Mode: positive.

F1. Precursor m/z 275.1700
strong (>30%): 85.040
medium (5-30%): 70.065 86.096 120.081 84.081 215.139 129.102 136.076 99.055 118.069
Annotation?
Low-mass fragments fit 99.055 C4H7N2O+, 86.096 C5H12N+, 85.040 C3H5N2O+, 84.081 C5H10N+, 70.065 C4H8N+. RT 1.8 min.

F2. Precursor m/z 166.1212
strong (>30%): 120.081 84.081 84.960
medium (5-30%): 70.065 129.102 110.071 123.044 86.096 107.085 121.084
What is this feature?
Low-mass fragments fit 120.081 C8H10N+, 107.085 C8H11+, 86.096 C5H12N+, 84.081 C5H10N+, 70.065 C4H8N+. RT 1.9 min.

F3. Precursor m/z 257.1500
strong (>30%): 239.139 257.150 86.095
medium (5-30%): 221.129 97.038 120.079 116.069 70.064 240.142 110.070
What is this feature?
Mass differences fit H2O to 239.139, 2 H2O to 221.129. RT 2.3 min.

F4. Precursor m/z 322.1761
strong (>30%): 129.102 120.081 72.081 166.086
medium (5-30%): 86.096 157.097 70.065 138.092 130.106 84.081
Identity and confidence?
[M+H]+ of C16H23N3O4; a weak lead is Val-Gly-Phe, CC(C)C(N)C(=O)NCC(=O)NC(Cc1ccccc1)C(=O)O or something close to it. Likely class: Polypeptides. RT 2.3 min.
Fragment ions: 166.086: C9H12NO2+; 157.097: C7H13N2O2+; 138.092: C8H12NO+; 129.102: C6H13N2O+; 120.081: C8H10N+; 86.096: C5H12N+; 84.081: C5H10N+; 72.081: C4H10N+; 70.065: C4H8N+
Candidates for C16H23N3O4 [M+H]+, with the chance of each: Val-Gly-Phe, CC(C)C(N)C(=O)NCC(=O)NC(Cc1ccccc1)C(=O)O: 0.65; none of these: 0.35

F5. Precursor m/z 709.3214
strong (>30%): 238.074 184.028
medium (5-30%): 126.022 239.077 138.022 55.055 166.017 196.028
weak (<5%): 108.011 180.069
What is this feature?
Ion formula probably C33H46N6NaO10+. This ion alone may not settle the call. RT 2.9 min.
Fragment ions: 55.055: C4H7+

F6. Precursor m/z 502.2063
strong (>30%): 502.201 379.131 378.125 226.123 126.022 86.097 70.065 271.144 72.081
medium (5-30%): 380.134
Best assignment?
Low-mass fragments fit 86.097 C5H12N+, 72.081 C4H10N+, 70.065 C4H8N+. RT 2.9 min.

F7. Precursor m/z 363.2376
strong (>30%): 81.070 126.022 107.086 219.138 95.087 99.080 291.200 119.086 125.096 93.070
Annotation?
Low-mass fragments fit 119.086 C9H11+, 107.086 C8H11+, 95.087 C7H11+, 93.070 C7H9+, 81.070 C6H9+. RT 2.9 min.

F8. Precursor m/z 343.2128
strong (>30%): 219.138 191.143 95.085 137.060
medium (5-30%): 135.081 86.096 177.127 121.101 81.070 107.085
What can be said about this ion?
Low-mass fragments fit 121.101 C9H13+, 107.085 C8H11+, 95.085 C7H11+, 86.096 C5H12N+, 81.070 C6H9+. Candidate ion formulas, none certain: C19H27N4O2+ (100% of fragment height). RT 3.0 min.

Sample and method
Source: Mus musculus
Instrument: Q-Exactive
Study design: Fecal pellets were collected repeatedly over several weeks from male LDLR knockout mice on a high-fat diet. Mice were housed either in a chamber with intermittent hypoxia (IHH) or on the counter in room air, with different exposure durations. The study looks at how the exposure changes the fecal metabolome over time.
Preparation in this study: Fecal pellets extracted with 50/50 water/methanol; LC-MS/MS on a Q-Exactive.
Time: collection 13
Latitude and longitude as deposited: 32.84 N, 117.26 W
Setting: In chamber
Genotype: LDLR knockout
Material: feces
Cage: 2
Dose: 8 weeks
Extract: 50/50 water/methanol
Treatment: intermittent hypoxia (IHH)
Medium: high-fat diet
Title: Mouse Fecal Metabolites
